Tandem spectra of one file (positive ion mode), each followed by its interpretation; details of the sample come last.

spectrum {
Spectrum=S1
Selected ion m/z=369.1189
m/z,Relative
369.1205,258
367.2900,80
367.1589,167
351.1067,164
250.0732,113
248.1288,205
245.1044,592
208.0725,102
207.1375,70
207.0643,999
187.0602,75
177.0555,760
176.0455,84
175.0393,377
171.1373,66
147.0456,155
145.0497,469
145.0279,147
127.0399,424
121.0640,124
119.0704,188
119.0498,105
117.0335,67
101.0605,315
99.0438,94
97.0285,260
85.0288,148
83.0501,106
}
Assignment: Ion formula C17H21O9+; adduct and structure open. This scan alone may not settle the call. Confidence 0.97. RT 1.7 min.
Annotated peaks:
- 369.1205 precursor
- 351.1067 C17H19O8+ (H2O lost)
- 208.0725 C11H12O4+•
- 207.1375 C13H19O2+ (C4H2O7 lost)
- 207.0643 C11H11O4+ (C6H10O5 lost)
- 187.0602 C8H11O5+ (C9H10O4 lost)
- 177.0555 C10H9O3+ (C7H12O6 lost)
- 175.0393 C10H7O3+ (C7H14O6 lost)
- 145.0497 C6H9O4+
- 145.0279 C9H5O2+
- 127.0399 C6H7O3+
- 121.0640 C8H9O+
- 119.0704 C5H11O3+
- 119.0498 C8H7O+
- 117.0335 C8H5O+
- 101.0605 C5H9O2+
- 99.0438 C5H7O2+
- 97.0285 C5H5O2+
- 85.0288 C4H5O2+
- 83.0501 C5H7O+

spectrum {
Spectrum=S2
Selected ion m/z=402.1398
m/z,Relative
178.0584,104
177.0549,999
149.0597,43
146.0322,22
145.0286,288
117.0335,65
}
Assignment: Ion formula probably C17H24NO10+. Confidence 0.65. RT 1.7 min.
Annotated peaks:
- 177.0549 C10H9O3+
- 149.0597 C9H9O2+
- 145.0286 C9H5O2+
- 117.0335 C8H5O+

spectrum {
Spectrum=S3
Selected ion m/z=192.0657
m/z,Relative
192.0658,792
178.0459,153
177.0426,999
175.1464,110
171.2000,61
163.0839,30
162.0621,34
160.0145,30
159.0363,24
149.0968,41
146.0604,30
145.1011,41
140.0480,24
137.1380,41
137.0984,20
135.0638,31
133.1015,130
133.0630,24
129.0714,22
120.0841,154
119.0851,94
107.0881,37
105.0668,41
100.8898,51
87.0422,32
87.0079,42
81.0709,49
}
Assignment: Likely formula C10H9NO3 ([M+H]+, ion C10H10NO3+). Confidence 0.89. RT 1.7 min.
Annotated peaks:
- 192.0658 precursor
- 177.0426 C9H7NO3+•
- 87.0079 C3H3O3+ (C7H7N lost)
Structure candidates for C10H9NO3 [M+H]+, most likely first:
- 4-hydroxy-8-methoxy-1H-quinolin-2-one, COc1cccc2c(O)cc(=O)[nH]c12 (5%)
- COc1ccc2cc(O)c(O)cc2n1 (in silico) (5%)
- Hymoquinolone, COc1c(O)ccc2c(=O)cc[nH]c12 (3%)
- none of these (87%)

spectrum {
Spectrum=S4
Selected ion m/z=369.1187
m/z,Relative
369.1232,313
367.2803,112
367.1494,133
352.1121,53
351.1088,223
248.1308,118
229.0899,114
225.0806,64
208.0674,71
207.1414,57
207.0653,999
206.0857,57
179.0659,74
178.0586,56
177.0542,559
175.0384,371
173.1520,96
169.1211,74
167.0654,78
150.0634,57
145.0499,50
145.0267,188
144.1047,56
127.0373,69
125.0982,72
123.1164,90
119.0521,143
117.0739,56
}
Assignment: Likely formula C17H20O9 ([M+H]+, ion C17H21O9+). This scan alone may not settle the call. Confidence 0.72. RT 1.7 min.
Annotated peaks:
- 351.1088 C17H19O8+ (H2O lost)
- 207.0653 C11H11O4+ (C6H10O5 lost)
- 177.0542 C10H9O3+ (C7H12O6 lost)
- 175.0384 C10H7O3+ (C7H14O6 lost)
- 145.0499 C6H9O4+
- 123.1164 C9H15+

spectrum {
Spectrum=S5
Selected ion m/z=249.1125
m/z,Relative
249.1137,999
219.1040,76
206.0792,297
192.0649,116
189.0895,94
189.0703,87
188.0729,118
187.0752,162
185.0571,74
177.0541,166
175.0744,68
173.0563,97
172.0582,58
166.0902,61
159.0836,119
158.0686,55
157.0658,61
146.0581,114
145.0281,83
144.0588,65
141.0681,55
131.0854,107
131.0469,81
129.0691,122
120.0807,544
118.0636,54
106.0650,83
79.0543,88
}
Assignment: Low-mass fragments fit 131.0854 C10H11+, 129.0691 C10H9+, 120.0807 C8H10N+, 106.0650 C7H8N+, 79.0543 C6H7+. Possible markers: 120.0807 (phenylalanine immonium). RT 1.7 min.

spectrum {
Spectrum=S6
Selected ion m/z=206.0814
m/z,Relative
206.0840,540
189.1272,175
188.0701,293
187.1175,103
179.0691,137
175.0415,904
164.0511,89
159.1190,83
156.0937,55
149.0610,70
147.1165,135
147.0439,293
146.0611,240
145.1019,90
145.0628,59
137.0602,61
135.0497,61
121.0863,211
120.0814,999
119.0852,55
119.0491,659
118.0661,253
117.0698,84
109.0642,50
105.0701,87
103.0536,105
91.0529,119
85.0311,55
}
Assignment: Mass differences fit H2O to 188.0701, C2H4O2 to 146.0611, C3H2O3 to 120.0814. Low-mass fragments fit 137.0602 C8H9O2+, 120.0814 C8H10N+, 119.0852 C9H11+, 117.0698 C9H9+, 105.0701 C8H9+, 103.0536 C8H7+. Possible markers: 120.0814 (phenylalanine immonium). RT 1.8 min.

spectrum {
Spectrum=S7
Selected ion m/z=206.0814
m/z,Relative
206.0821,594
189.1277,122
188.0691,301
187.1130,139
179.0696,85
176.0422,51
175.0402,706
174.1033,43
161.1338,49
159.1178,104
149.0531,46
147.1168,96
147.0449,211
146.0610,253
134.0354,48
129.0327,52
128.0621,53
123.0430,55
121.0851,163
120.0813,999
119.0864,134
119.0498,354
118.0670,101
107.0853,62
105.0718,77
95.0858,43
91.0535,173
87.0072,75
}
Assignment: Likely formula C11H11NO3 ([M+H]+, ion C11H12NO3+). This scan alone may not settle the call. Confidence 0.84. RT 1.8 min.
Annotated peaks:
- 206.0821 precursor
- 179.0696 C10H11O3+ (HCN lost)
- 147.0449 C9H7O2+ (C2H5NO lost)
- 146.0610 C9H8NO+ (C2H4O2 lost)
- 129.0327 C9H5O+ (C2H7NO2 lost)
- 120.0813 C8H10N+ (C3H2O3 lost)
- 119.0864 C9H11+ (C2HNO3 lost)
- 119.0498 C8H7O+ (C3H5NO2 lost)
- 107.0853 C8H11+ (C3HNO3 lost)
- 91.0535 C7H7+ (C4H5NO3 lost)
- 87.0072 C3H3O3+ (C8H9N lost)

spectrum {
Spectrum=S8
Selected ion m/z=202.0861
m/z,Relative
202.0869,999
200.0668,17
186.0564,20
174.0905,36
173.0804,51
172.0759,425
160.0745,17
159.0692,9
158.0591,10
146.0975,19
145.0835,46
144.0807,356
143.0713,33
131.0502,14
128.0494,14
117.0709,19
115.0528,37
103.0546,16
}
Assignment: Ion formula probably C12H12NO2+. This scan alone may not settle the call. Confidence 0.84. RT 1.8 min.
Annotated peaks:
- 202.0869 precursor
- 174.0905 C11H12NO+ (CO lost)
- 172.0759 C11H10NO+ (CH2O lost)
- 144.0807 C10H10N+ (C2H2O2 lost)

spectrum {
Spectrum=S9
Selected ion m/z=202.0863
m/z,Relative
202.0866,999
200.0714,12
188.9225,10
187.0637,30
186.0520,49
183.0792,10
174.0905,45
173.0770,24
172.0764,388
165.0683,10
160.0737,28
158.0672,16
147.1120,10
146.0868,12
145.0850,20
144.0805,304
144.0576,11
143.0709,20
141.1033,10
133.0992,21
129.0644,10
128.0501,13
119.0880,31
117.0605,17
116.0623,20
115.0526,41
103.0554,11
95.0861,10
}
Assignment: Ion formula probably C12H12NO2+. This scan alone may not settle the call. Confidence 0.84. RT 1.8 min.
Annotated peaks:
- 202.0866 precursor
- 174.0905 C11H12NO+ (CO lost)
- 172.0764 C11H10NO+ (CH2O lost)
- 144.0805 C10H10N+ (C2H2O2 lost)

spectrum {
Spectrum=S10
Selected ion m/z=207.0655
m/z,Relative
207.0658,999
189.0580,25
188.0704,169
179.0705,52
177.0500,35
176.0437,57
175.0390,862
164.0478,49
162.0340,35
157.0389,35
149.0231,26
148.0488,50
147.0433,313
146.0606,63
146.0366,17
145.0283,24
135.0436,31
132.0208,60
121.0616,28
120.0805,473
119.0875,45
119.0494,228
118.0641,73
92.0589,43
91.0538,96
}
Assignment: Mass differences fit CH4O to 175.0390, C2H4O2 to 147.0433. Low-mass fragments fit 91.0538 C7H7+. RT 1.9 min.

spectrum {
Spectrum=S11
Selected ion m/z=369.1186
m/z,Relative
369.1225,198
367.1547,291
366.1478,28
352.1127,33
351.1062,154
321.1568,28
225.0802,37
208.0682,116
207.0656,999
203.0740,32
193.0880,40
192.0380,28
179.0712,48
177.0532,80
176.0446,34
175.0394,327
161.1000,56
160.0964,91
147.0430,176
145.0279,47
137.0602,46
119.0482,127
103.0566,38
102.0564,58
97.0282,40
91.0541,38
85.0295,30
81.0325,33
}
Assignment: Likely formula C17H20O9 ([M+H]+, ion C17H21O9+). This scan alone may not settle the call. Confidence 0.75. RT 1.9 min.
Annotated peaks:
- 351.1062 C17H19O8+ (H2O lost)
- 207.0656 C11H11O4+ (C6H10O5 lost)
- 179.0712 C10H11O3+ (C7H10O6 lost)
- 175.0394 C10H7O3+ (C7H14O6 lost)
- 145.0279 C9H5O2+
- 137.0602 C8H9O2+
- 119.0482 C8H7O+

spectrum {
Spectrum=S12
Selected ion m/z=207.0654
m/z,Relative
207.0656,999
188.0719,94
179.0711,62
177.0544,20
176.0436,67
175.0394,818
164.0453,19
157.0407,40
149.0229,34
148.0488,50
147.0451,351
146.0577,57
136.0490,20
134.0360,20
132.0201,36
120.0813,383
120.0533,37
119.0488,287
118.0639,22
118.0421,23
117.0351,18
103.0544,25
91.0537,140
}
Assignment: Mass differences fit CH4O to 175.0394, C2H4O2 to 147.0451. Low-mass fragments fit 91.0537 C7H7+. Possible markers: 91.0537 (benzyl or tropylium). RT 1.9 min.

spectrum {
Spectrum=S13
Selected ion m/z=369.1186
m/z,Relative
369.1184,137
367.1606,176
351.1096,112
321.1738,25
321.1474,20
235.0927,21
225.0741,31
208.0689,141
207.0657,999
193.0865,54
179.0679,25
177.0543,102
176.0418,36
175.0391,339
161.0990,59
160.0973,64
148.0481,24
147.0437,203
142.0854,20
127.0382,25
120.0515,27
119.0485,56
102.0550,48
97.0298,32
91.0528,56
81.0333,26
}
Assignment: [M+H-H2O]+ of C17H22O10; a weak lead is Sinapoylhexoside, COc1cc(C=CC(=O)OC2OC(CO)C(O)C(O)C2O)cc(OC)c1O or something close to it. Confidence 0.55. RT 1.9 min.
Annotated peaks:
- 369.1184 precursor
- 207.0657 C11H11O4+ (C6H10O5 lost)
- 193.0865 C11H13O3+ (C6H8O6 lost)
- 177.0543 C10H9O3+ (C7H12O6 lost)
- 175.0391 C10H7O3+ (C7H14O6 lost)
- 147.0437 C9H7O2+
- 119.0485 C8H7O+
Structure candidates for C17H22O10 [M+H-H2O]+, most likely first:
- COc1cc(C=CC(=O)OCC(O)C(O)C(O)C(O)C=O)cc(OC)c1O (6%)
- Sinapoylhexoside, COc1cc(C=CC(=O)OC2OC(CO)C(O)C(O)C2O)cc(OC)c1O (4%)
- none of these (90%)

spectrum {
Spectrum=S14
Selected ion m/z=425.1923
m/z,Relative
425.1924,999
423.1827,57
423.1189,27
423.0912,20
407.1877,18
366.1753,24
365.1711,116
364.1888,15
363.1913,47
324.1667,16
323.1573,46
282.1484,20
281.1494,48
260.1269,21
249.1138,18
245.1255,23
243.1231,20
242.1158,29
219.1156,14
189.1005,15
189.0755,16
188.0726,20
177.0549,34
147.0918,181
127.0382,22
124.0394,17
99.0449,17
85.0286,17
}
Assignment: Mass differences fit C2H4O2 to 365.1711. Low-mass fragments fit 147.0918 C9H11N2+, 124.0394 C6H6NO2+, 85.0286 C4H5O2+. RT 1.9 min.

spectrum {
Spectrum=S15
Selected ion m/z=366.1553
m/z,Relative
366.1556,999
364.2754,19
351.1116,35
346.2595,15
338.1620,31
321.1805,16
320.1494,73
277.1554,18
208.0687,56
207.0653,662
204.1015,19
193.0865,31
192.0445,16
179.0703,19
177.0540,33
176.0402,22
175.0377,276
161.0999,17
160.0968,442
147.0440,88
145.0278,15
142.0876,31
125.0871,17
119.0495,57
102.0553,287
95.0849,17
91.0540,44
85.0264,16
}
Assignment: Likely formula C18H23NO7 ([M+H]+, ion C18H24NO7+). Confidence 0.72. RT 1.9 min.
Annotated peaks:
- 366.1556 precursor
- 320.1494 C17H22NO5+ (CH2O2 lost)
- 207.0653 C11H11O4+ (C7H13NO3 lost)
- 193.0865 C11H13O3+ (C7H11NO4 lost)
- 177.0540 C10H9O3+ (C8H15NO4 lost)
- 160.0968 C7H14NO3+
- 147.0440 C9H7O2+
- 119.0495 C8H7O+
- 102.0553 C4H8NO2+
- 91.0540 C7H7+
Structure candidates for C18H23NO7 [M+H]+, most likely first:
- COc1cc(C=CC(=O)OC2CC(C(=O)[O-])[N+](C)(C)C2)cc(OC)c1O (in silico) (15%)
- COc1cc(C=CC(=O)OC2CCN(C)C(C(=O)O)C2)cc(OC)c1O (in silico) (3%)
- none of these (82%)

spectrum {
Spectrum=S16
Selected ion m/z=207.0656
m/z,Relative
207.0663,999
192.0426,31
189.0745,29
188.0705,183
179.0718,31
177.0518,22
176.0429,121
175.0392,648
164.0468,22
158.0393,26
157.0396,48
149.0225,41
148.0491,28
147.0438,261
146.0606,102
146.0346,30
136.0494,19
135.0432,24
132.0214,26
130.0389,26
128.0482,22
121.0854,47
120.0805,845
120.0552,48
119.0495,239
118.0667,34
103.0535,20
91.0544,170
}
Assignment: Mass differences fit CH4O to 175.0392, C2H4O2 to 147.0438. Low-mass fragments fit 91.0544 C7H7+. Possible markers: 91.0544 (benzyl or tropylium). RT 1.9 min.

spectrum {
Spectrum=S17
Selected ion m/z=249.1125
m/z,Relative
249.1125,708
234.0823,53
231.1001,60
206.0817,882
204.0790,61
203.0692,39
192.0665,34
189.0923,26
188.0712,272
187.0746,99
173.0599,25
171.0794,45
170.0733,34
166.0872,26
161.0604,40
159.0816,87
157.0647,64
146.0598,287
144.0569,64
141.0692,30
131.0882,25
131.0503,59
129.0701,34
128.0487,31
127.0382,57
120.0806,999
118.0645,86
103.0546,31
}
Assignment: Low-mass fragments fit 120.0806 C8H10N+. Possible markers: 120.0806 (phenylalanine immonium). RT 1.9 min.

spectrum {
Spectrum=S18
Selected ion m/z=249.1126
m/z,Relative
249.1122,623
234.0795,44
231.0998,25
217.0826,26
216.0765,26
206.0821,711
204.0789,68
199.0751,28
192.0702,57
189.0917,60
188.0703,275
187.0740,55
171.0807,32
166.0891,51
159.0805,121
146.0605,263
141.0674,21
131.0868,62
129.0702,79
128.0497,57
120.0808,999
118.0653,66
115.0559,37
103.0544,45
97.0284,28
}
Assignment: Low-mass fragments fit 129.0702 C10H9+, 128.0497 C9H6N+, 120.0808 C8H10N+, 118.0653 C8H8N+. Possible markers: 120.0808 (phenylalanine immonium). RT 1.9 min.

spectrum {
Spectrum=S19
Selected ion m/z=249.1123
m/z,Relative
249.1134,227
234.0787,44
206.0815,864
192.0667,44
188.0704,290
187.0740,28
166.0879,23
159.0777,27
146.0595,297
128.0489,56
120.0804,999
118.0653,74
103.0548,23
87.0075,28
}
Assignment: Low-mass fragments fit 128.0489 C9H6N+, 120.0804 C8H10N+, 118.0653 C8H8N+. Possible markers: 120.0804 (phenylalanine immonium). RT 2.0 min.

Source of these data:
Species: Citrus sinensis
Mass spectrometer: maXis 4G
Preparation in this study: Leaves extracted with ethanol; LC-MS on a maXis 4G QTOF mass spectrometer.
Extract: ethanol
Method: maXis 4G LC-MS
Material: leaf
Title: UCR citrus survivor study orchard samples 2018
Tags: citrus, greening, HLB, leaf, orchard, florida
